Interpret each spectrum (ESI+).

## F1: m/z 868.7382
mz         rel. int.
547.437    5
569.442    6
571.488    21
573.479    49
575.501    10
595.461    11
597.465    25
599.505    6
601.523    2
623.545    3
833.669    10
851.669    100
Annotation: Ion formula probably C55H98NO6+. Much of the strong signal is not assigned to this ion. RT 26.4 min.

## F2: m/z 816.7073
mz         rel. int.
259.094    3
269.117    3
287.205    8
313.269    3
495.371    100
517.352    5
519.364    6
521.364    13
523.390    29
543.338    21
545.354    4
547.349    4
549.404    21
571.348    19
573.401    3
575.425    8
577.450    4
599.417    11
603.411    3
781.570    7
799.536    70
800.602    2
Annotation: Ion formula probably C51H94NO6+. RT 26.4 min.

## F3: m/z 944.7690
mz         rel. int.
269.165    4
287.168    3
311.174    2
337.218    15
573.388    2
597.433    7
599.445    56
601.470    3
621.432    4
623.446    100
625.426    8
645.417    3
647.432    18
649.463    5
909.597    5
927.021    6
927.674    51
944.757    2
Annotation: Ion formula probably C61H102NO6+. A better scan would help confirm this. Much of the strong signal is not assigned to this ion. RT 26.4 min.

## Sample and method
Source: Homo sapiens
Mass spectrometer: LTQ Velos ETD
Method: LC-MS/MS lipidomics, positive mode
Material: blood plasma
Clinical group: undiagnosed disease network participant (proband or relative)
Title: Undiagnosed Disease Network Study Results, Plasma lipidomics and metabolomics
